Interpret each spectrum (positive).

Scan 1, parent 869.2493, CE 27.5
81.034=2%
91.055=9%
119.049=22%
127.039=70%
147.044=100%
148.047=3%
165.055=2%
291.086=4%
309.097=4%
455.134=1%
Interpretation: Best ion formula, uncertain: C42H45O20+. Estimated probability 0.81.
Peaks:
  91.055 C7H7+
  119.049 C8H7O+
  127.039 C6H7O3+
  147.044 C9H7O2+
  309.097 C15H17O7+

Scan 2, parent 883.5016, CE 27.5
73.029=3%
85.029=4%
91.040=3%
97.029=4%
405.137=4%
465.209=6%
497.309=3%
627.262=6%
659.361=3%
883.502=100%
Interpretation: Likely formula C44H76O16 ([M+Na]+, ion C44H76NaO16+). Estimated probability 0.81.
Peaks:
  73.029 C3H5O2+
  85.029 C4H5O2+
  91.040 C3H7O3+
  97.029 C5H5O2+
  405.137 C15H26NaO11+
  465.209 C22H34NaO9+
  497.309 C25H46NaO8+
  627.262 C28H44NaO14+
  659.361 C31H56NaO13+
  883.502 C44H76NaO16+ precursor

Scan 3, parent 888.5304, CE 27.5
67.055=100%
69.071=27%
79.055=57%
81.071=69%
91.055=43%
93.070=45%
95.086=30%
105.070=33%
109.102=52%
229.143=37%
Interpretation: Small ions: 109.102 C8H13+, 105.070 C8H9+, 95.086 C7H11+, 93.070 C7H9+, 91.055 C7H7+. Often a marker: 91.055 (benzyl or tropylium); isomers are possible.

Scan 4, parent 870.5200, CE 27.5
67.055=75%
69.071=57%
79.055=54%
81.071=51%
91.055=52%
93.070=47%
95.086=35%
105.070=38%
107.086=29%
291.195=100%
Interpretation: Small ions: 107.086 C8H11+, 105.070 C8H9+, 95.086 C7H11+, 93.070 C7H9+, 91.055 C7H7+. Often a marker: 91.055 (benzyl or tropylium); isomers are possible.

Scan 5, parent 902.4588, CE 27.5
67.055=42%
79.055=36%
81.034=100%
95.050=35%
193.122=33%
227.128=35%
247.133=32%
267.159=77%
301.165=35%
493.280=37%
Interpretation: Small ions: 95.050 C6H7O+.

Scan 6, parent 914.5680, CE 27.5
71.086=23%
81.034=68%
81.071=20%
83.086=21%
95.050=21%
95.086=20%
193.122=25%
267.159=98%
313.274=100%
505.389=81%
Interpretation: Small ions: 95.086 C7H11+, 95.050 C6H7O+, 83.086 C6H11+, 81.071 C6H9+.

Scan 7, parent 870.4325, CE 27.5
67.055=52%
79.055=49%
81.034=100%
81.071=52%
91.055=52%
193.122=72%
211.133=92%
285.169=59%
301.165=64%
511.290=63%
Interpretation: Best ion formula, uncertain: C39H68NO20+.
Peaks:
  67.055 C5H7+
  79.055 C6H7+
  81.034 C5H5O+
  81.071 C6H9+
  91.055 C7H7+
  193.122 C12H17O2+
  211.133 C12H19O3+
  285.169 C15H25O5+
  301.165 C15H25O6+
  511.290 C27H43O9+

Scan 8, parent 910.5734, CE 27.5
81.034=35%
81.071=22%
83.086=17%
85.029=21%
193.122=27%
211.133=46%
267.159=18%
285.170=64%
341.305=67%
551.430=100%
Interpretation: Likely formula C45H80O17 ([M+NH4]+, ion C45H84NO17+). Estimated probability 0.81.
Peaks:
  81.034 C5H5O+
  81.071 C6H9+
  83.086 C6H11+
  85.029 C4H5O2+
  193.122 C12H17O2+
  211.133 C12H19O3+
  267.159 C15H23O4+
  285.170 C15H25O5+
  341.305 C21H41O3+
  551.430 C33H59O6+

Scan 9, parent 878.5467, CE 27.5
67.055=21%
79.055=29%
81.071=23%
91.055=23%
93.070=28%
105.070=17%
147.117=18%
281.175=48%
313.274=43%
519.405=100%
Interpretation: Likely formula C44H76O16 ([M+NH4]+, ion C44H80NO16+). Estimated probability 0.77.
Peaks:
  67.055 C5H7+
  79.055 C6H7+
  81.071 C6H9+
  91.055 C7H7+
  93.070 C7H9+
  105.070 C8H9+
  147.117 C11H15+
  281.175 C16H25O4+
  313.274 C19H37O3+
  519.405 C32H55O5+

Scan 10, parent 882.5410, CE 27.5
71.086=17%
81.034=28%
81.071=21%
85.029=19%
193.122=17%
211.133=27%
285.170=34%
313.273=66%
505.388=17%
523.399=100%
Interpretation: Likely formula C43H76O17 ([M+NH4]+, ion C43H80NO17+). Estimated probability 0.81.
Peaks:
  71.086 C5H11+
  81.034 C5H5O+
  81.071 C6H9+
  85.029 C4H5O2+
  193.122 C12H17O2+
  211.133 C12H19O3+
  285.170 C15H25O5+
  313.273 C19H37O3+
  505.388 C31H53O5+
  523.399 C31H55O6+

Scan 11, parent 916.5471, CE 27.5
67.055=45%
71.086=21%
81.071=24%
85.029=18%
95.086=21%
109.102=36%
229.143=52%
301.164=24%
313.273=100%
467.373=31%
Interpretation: Small ions: 109.102 C8H13+, 95.086 C7H11+, 85.029 C4H5O2+, 81.071 C6H9+.

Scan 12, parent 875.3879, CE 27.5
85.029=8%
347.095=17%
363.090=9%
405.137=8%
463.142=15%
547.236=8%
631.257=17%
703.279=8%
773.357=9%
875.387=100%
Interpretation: Likely formula C39H64O20 ([M+Na]+, ion C39H64NaO20+). Estimated probability 0.78.
Peaks:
  85.029 C4H5O2+
  347.095 C12H20NaO10+
  363.090 C12H20NaO11+
  405.137 C15H26NaO11+
  463.142 C17H28NaO13+
  547.236 C23H40NaO13+
  631.257 C27H44NaO15+
  703.279 C30H48NaO17+
  773.357 C35H58NaO17+
  875.387 C39H64NaO20+ precursor

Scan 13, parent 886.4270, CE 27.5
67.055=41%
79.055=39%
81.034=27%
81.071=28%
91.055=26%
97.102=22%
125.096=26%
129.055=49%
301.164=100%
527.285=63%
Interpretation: Best ion formula, uncertain: C39H68NO21+.
Peaks:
  67.055 C5H7+
  79.055 C6H7+
  81.034 C5H5O+
  81.071 C6H9+
  91.055 C7H7+
  97.102 C7H13+
  125.096 C8H13O+
  129.055 C6H9O3+
  301.164 C15H25O6+
  527.285 C27H43O10+

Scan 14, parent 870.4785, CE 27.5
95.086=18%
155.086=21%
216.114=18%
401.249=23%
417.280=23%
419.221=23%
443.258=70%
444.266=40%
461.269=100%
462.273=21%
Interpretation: Small ions: 155.086 C12H11+, 95.086 C7H11+.

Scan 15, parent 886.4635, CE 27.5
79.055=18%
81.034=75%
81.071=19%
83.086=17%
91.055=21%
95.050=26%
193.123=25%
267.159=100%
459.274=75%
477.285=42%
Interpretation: Small ions: 95.050 C6H7O+, 91.055 C7H7+. Often a marker: 91.055 (benzyl or tropylium); isomers are possible.

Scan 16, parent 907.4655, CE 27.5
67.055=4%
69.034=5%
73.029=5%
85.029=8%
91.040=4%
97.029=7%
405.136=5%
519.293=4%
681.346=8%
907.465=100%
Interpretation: Likely formula C45H72O17 ([M+Na]+, ion C45H72NaO17+). Estimated probability 0.85.
Peaks:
  67.055 C5H7+
  69.034 C4H5O+
  73.029 C3H5O2+
  85.029 C4H5O2+
  91.040 C3H7O3+
  97.029 C5H5O2+
  519.293 C27H44NaO8+
  681.346 C33H54NaO13+
  907.465 C45H72NaO17+ precursor

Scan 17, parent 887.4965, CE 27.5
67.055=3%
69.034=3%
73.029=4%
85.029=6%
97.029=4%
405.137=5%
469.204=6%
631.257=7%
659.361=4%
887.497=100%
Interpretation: Likely formula C43H76O17 ([M+Na]+, ion C43H76NaO17+). Estimated probability 0.76.
Peaks:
  67.055 C5H7+
  69.034 C4H5O+
  73.029 C3H5O2+
  85.029 C4H5O2+
  97.029 C5H5O2+
  405.137 C15H26NaO11+
  469.204 C21H34NaO10+
  631.257 C27H44NaO15+
  659.361 C31H56NaO13+
  887.497 C43H76NaO17+ precursor

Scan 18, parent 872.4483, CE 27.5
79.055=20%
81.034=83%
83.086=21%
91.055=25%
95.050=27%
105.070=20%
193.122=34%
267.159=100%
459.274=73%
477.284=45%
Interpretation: Small ions: 105.070 C8H9+, 95.050 C6H7O+, 91.055 C7H7+, 83.086 C6H11+, 81.034 C5H5O+. Often a marker: 91.055 (benzyl or tropylium); isomers are possible.

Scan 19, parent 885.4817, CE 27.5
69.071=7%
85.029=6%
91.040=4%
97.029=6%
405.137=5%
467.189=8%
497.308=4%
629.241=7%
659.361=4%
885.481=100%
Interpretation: Likely formula C43H74O17 ([M+Na]+, ion C43H74NaO17+). Estimated probability 0.80.
Peaks:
  69.071 C5H9+
  85.029 C4H5O2+
  91.040 C3H7O3+
  97.029 C5H5O2+
  405.137 C15H26NaO11+
  467.189 C21H32NaO10+
  497.308 C25H46NaO8+
  629.241 C27H42NaO15+
  659.361 C31H56NaO13+
  885.481 C43H74NaO17+ precursor

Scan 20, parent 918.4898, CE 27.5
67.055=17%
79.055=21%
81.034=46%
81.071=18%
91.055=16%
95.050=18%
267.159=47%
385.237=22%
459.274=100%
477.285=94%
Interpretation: Small ions: 95.050 C6H7O+, 91.055 C7H7+. Often a marker: 91.055 (benzyl or tropylium); isomers are possible.

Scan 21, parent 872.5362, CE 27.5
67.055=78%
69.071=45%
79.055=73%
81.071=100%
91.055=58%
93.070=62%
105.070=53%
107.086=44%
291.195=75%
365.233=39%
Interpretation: Small ions: 107.086 C8H11+, 105.070 C8H9+, 93.070 C7H9+, 91.055 C7H7+. Often a marker: 91.055 (benzyl or tropylium); isomers are possible.

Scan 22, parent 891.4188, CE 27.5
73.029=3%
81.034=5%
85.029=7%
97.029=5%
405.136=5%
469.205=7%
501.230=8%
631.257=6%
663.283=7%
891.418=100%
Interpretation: Small ions: 97.029 C5H5O2+, 85.029 C4H5O2+.

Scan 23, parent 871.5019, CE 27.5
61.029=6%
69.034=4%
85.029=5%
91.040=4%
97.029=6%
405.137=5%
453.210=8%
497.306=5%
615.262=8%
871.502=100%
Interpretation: Small ions: 97.029 C5H5O2+, 91.040 C3H7O3+, 85.029 C4H5O2+.

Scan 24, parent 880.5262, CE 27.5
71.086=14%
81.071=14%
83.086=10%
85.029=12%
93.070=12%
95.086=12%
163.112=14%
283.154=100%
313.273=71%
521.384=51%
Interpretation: Likely formula C43H74O17 ([M+NH4]+, ion C43H78NO17+). Estimated probability 0.77.
Peaks:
  71.086 C5H11+
  81.071 C6H9+
  83.086 C6H11+
  85.029 C4H5O2+
  93.070 C7H9+
  95.086 C7H11+
  163.112 C11H15O+
  283.154 C15H23O5+
  313.273 C19H37O3+
  521.384 C31H53O6+

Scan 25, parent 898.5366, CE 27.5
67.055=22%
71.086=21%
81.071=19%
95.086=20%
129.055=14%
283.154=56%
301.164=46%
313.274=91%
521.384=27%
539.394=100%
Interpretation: Best ion formula, uncertain: C43H80NO18+.
Peaks:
  67.055 C5H7+
  71.086 C5H11+
  81.071 C6H9+
  95.086 C7H11+
  129.055 C6H9O3+
  283.154 C15H23O5+
  301.164 C15H25O6+
  313.274 C19H37O3+
  521.384 C31H53O6+
  539.394 C31H55O7+

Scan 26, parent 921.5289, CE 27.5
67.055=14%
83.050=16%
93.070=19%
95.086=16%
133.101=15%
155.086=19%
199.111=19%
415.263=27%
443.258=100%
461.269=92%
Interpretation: Possibly a dimer of the ion at 461.269. Small ions: 155.086 C12H11+, 133.101 C10H13+, 95.086 C7H11+, 93.070 C7H9+, 83.050 C5H7O+.

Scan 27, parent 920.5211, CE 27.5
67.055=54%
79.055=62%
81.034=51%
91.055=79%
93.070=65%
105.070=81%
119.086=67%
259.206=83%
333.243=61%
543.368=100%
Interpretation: Likely formula C45H74O18 ([M+NH4]+, ion C45H78NO18+). Estimated probability 0.81.
Peaks:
  67.055 C5H7+
  79.055 C6H7+
  81.034 C5H5O+
  91.055 C7H7+
  93.070 C7H9+
  105.070 C8H9+
  119.086 C9H11+
  259.206 C18H27O+
  333.243 C21H33O3+
  543.368 C33H51O6+

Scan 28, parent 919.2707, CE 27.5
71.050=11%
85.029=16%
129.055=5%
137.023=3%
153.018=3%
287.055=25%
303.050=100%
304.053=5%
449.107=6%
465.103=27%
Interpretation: Tentatively CC1OC(OCC2OC(OC3C(Oc4c(-c5ccc(O)c(O)c5)oc5cc(OC6OC(C)C(O)C(O)C6O)cc(O)c5c4=O)OC(CO)C(O)C3O)C(O)C(O)C2O)C(O)C(O)C1O or a related isomer (C39H50O25, [M+H]+). Likely class: Flavonoids. Estimated probability 0.53.
Peaks:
  71.050 C4H7O+
  85.029 C4H5O2+
  129.055 C6H9O3+
  287.055 C15H11O6+
  303.050 C15H11O7+
  449.107 C21H21O11+
  465.103 C21H21O12+
Possible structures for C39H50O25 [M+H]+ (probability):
  0.24 CC1OC(OCC2OC(Oc3c(-c4ccc(O)c(O)c4)oc4cc(OC5OC(CO)C(O)C(O)C5O)cc(O)c4c3=O)C(OC3OC(C)C(O)C(O)C3O)C(O)C2O)C(O)C(O)C1O
  0.14 Quercetin 3-(glucosyl-(1->4)-rhamnoside) 7-rutinoside, CC1OC(OCC2OC(Oc3cc(O)c4c(=O)c(OC5OC(C)C(OC6OC(CO)C(O)C(O)C6O)C(O)C5O)c(-c5ccc(O)c(O)c5)oc4c3)C(O)C(O)C2O)C(O)C(O)C1O
  0.06 CC1OC(OCC2OC(OC3C(Oc4c(-c5ccc(O)c(O)c5)oc5cc(OC6OC(C)C(O)C(O)C6O)cc(O)c5c4=O)OC(CO)C(O)C3O)C(O)C(O)C2O)C(O)C(O)C1O
  0.56 something else

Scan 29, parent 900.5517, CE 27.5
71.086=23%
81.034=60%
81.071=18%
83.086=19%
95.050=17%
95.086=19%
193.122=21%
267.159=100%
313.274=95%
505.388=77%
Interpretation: Small ions: 95.086 C7H11+, 95.050 C6H7O+.

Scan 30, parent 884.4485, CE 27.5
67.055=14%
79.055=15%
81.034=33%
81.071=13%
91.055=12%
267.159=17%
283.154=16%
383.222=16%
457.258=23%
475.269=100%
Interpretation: Small ions: 91.055 C7H7+, 81.034 C5H5O+.

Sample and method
Organism listed for the study: Schisandra chinensis
Instrument: Q Exactive
Project: Reference metabolome of Schisandra chinensis, several tissues, redundant spectra removed
